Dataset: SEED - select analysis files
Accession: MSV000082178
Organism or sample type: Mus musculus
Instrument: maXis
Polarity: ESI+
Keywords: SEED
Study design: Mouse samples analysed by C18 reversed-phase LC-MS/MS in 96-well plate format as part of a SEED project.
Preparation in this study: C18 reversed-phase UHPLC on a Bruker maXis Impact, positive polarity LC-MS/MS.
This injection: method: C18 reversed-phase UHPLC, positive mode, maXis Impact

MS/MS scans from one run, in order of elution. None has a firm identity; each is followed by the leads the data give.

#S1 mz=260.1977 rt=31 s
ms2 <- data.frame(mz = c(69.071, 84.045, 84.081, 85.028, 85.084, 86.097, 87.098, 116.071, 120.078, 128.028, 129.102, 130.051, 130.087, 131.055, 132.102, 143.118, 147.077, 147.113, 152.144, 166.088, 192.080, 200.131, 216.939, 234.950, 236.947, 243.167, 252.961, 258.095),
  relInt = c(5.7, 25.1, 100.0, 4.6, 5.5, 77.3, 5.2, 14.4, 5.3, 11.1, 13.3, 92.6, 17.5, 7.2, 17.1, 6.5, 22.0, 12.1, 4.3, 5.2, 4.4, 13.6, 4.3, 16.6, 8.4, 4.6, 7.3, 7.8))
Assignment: [M+H]+ of C12H25N3O3; probably H-Lys-Leu-OH, CC(C)CC(NC(=O)C(N)CCCCN)C(=O)O or a near isomer.
Structure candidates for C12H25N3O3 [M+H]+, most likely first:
- Lysyl-Isoleucine, CCC(C)C(NC(=O)C(N)CCCCN)C(=O)O (0.09)
- isoleucyl-lysine, CCC(C)C(N)C(=O)NC(CCCCN)C(=O)O (0.05)
- H-Lys-Leu-OH, CC(C)CC(NC(=O)C(N)CCCCN)C(=O)O (0.05)
- 6-amino-2-(2-aminohexanoylamino)hexanoic acid, CCCCC(N)C(=O)NC(CCCCN)C(=O)O (0.03)
- other (0.78)

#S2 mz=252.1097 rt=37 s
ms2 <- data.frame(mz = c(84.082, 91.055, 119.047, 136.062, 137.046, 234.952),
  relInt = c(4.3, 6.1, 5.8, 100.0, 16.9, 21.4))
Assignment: Likely Deoxyadenosine, Nc1ncnc2c1ncn2C1CC(O)C(CO)O1 (C10H13N5O3, [M+H]+). A better scan would help confirm this.
Structure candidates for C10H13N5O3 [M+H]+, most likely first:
- Deoxyadenosine, Nc1ncnc2c1ncn2C1CC(O)C(CO)O1 (0.73)
- other (0.27)

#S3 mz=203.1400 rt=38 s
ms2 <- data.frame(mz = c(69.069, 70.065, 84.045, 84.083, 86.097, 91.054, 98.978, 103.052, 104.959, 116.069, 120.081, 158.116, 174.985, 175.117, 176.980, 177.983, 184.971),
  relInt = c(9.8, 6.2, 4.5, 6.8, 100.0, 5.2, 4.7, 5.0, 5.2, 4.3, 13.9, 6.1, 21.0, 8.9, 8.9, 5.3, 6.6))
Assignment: C9H19N2O3+; most likely C9H18N2O3 as [M+H]+. No structure assigned.

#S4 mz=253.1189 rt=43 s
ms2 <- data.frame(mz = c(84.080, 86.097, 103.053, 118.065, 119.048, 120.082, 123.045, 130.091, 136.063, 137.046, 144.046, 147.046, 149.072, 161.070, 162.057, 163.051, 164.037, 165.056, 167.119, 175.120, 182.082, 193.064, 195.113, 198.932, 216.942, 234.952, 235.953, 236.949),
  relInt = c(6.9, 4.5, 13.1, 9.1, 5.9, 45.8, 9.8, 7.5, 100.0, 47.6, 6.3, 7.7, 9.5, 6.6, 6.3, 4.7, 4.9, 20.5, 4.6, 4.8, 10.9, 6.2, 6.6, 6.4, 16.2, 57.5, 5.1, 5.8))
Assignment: The ion is C12H17N2O4+. A better scan would help confirm this.
Structure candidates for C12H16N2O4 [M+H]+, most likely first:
- H-Phe-Ser-OH, NC(Cc1ccccc1)C(=O)NC(CO)C(=O)O (0.09)
- CC(N)C(=O)NC(Cc1ccc(O)cc1)C(=O)O (0.03)
- other (0.88)

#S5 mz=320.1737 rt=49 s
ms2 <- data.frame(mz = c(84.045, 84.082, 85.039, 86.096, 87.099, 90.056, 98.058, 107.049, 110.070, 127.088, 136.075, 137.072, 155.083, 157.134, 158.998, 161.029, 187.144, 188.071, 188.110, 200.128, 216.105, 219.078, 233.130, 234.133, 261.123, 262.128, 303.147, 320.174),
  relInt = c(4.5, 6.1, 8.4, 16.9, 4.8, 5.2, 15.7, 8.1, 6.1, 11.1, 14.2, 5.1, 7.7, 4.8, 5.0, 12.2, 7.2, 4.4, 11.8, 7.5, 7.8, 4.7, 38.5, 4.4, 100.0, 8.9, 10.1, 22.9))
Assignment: Tentatively N=C(N)NCCCC1NC(=O)C(Cc2ccc(O)cc2)NC1=O or a related isomer (C15H21N5O3, [M+H]+).
Structure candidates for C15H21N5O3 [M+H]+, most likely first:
- N=C(N)NCCCC1NC(=O)C(Cc2ccc(O)cc2)NC1=O (0.67)
- other (0.33)

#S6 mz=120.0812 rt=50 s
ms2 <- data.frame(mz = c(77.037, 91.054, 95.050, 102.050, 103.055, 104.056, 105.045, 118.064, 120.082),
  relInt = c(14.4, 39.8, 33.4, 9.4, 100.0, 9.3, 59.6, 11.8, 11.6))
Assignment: The ion is C8H10N+. A better scan would help confirm this.

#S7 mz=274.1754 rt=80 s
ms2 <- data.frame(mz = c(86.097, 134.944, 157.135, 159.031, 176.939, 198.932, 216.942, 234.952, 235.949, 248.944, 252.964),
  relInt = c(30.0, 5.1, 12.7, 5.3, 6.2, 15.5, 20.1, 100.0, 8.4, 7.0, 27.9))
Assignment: By mass alone: 157.135 C8H17N2O+, 86.097 C5H12N+.

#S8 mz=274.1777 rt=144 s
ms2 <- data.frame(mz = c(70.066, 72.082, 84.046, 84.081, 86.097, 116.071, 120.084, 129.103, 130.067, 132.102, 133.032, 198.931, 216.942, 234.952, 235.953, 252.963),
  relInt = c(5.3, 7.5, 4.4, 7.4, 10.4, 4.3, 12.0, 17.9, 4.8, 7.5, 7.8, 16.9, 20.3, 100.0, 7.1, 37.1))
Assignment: Ion formula probably C12H24N3O4+. This spectrum alone may not be enough to confirm it. Some main peaks are unassigned, so the spectrum may be mixed.

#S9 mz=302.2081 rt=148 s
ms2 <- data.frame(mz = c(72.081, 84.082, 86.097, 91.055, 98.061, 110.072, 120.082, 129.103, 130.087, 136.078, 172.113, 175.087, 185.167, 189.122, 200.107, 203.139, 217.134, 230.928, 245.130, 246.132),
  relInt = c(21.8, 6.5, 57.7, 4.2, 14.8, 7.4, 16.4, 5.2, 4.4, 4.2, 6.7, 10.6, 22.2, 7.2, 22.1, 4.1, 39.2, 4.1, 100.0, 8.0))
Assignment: Ion formula probably C14H28N3O4+.

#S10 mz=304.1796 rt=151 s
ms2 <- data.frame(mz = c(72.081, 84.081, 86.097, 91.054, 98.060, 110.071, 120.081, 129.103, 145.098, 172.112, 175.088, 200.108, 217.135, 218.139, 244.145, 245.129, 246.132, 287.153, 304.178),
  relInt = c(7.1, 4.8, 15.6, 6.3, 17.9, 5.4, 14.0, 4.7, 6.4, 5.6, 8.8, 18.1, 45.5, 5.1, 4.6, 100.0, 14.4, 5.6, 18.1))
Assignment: [M+H]+ of C15H21N5O2; probably N=C(N)NCCCC1NC(=O)C(Cc2ccccc2)NC1=O or a near isomer.
Structure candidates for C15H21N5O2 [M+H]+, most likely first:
- N=C(N)NCCCC1NC(=O)C(Cc2ccccc2)NC1=O (0.74)
- other (0.26)

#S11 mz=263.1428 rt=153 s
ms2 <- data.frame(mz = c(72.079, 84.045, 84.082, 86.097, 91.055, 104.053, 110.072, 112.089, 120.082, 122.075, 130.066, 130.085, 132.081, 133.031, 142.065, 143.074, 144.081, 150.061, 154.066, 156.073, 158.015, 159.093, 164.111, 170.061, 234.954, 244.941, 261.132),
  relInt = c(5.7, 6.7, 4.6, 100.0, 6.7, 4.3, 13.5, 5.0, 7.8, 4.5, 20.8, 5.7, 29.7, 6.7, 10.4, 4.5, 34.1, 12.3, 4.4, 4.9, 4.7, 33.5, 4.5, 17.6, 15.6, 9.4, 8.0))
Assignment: Tentatively H-Ile-Met-OH, CCC(C)C(N)C(=O)NC(CCSC)C(=O)O or a related isomer (C11H22N2O3S, [M+H]+).

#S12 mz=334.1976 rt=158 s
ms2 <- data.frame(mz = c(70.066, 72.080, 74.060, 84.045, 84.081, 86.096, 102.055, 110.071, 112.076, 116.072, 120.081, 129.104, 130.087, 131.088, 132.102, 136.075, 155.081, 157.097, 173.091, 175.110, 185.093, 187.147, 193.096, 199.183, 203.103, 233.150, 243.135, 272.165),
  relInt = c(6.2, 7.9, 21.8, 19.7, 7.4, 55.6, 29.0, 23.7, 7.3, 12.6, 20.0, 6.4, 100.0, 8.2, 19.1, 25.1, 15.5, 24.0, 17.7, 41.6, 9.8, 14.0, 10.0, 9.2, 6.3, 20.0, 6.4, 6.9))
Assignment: Ion formula probably C14H28N3O6+. This ion alone may not settle the call.

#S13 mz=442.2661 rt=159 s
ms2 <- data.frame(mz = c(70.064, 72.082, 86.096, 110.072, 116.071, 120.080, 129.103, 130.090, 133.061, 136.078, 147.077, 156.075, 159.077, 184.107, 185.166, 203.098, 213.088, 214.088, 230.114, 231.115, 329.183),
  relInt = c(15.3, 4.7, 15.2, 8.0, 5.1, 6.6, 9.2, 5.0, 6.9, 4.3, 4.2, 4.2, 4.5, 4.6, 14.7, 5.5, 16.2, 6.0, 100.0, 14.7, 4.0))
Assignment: C20H36N5O6+; most likely C20H35N5O6 as [M+H]+. No structure assigned.

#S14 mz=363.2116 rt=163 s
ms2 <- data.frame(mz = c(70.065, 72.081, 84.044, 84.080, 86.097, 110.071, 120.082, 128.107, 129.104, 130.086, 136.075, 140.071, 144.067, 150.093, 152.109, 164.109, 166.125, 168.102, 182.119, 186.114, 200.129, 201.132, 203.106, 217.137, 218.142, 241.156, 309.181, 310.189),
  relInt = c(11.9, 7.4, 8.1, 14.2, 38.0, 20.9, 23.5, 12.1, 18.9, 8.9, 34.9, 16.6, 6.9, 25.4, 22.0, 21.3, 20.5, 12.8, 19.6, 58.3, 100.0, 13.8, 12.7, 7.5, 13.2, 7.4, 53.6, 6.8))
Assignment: Ion formula probably C16H31N2O7+. A better scan would help confirm this.

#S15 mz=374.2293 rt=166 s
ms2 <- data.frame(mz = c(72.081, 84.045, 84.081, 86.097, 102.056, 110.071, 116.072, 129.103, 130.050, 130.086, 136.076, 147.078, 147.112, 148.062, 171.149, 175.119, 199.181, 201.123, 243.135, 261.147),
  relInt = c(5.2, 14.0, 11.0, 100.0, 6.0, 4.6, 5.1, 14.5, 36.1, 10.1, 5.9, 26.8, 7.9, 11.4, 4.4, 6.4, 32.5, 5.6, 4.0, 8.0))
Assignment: Tentatively Leu-Ile-Glu, CCC(C)C(NC(=O)C(N)CC(C)C)C(=O)NC(CCC(=O)O)C(=O)O or a related isomer (C17H31N3O6, [M+H]+).

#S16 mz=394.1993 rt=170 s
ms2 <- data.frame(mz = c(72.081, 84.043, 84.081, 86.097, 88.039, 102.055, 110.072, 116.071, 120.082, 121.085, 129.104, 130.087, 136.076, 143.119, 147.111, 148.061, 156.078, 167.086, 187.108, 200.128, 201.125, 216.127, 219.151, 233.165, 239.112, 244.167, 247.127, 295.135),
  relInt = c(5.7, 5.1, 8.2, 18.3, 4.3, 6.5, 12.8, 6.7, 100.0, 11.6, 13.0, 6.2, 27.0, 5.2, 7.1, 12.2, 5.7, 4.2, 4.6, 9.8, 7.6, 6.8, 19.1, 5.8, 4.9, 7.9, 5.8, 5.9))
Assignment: C19H28N3O6+; most likely C19H27N3O6 as [M+H]+. No structure assigned.
Structure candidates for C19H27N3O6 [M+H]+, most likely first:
- Phe-Val-Glu, CC(C)C(NC(=O)C(N)Cc1ccccc1)C(=O)NC(CCC(=O)O)C(=O)O (0.16)
- Phe-Asp-Ile, CCC(C)C(NC(=O)C(CC(=O)O)NC(=O)C(N)Cc1ccccc1)C(=O)O (0.09)
- Leu-Phe-Asp, CC(C)CC(N)C(=O)NC(Cc1ccccc1)C(=O)NC(CC(=O)O)C(=O)O (0.06)
- Asp-Leu-Phe, CC(C)CC(NC(=O)C(N)CC(=O)O)C(=O)NC(Cc1ccccc1)C(=O)O (0.05)
- Phe-Ile-Asp, CCC(C)C(NC(=O)C(N)Cc1ccccc1)C(=O)NC(CC(=O)O)C(=O)O (0.05)
- other (0.59)

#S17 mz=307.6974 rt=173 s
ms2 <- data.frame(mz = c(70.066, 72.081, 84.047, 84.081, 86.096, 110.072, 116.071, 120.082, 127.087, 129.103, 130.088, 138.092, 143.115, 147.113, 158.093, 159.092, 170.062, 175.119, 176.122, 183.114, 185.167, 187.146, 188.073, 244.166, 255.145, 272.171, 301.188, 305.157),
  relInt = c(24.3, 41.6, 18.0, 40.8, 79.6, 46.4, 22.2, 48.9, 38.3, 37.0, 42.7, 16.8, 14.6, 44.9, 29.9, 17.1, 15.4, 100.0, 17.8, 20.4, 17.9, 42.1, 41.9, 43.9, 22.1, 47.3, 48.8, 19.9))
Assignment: By mass alone: 86.096 C5H12N+, 84.081 C5H10N+, 72.081 C4H10N+, 70.066 C4H8N+.

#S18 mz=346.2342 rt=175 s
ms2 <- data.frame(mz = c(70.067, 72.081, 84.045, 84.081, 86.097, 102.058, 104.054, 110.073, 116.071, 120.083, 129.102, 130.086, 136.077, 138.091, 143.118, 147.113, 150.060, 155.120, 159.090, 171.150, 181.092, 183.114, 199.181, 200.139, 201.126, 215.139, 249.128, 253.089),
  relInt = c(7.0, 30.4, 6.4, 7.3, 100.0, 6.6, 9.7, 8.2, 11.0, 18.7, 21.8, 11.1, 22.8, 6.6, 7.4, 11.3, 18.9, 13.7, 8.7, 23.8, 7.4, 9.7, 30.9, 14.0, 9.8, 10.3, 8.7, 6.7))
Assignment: C16H32N3O5+; most likely C16H31N3O5 as [M+H]+. No structure assigned.

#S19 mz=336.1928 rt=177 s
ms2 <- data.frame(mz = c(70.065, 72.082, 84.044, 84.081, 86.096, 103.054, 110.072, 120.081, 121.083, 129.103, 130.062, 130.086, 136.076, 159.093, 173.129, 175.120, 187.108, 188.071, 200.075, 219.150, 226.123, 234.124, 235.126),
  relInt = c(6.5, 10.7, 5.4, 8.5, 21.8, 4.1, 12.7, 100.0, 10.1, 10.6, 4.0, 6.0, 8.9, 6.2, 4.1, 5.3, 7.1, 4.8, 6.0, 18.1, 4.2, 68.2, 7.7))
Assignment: Tentatively Phe-Ala-Val, CC(NC(=O)C(N)Cc1ccccc1)C(=O)NC(C(=O)O)C(C)C or a related isomer (C17H25N3O4, [M+H]+).
Structure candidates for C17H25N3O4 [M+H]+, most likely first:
- Phe-Ala-Val, CC(NC(=O)C(N)Cc1ccccc1)C(=O)NC(C(=O)O)C(C)C (0.08)
- CC(=O)NC(Cc1ccccc1)C(=O)NC(CCCCN)C(=O)O (0.03)
- other (0.89)
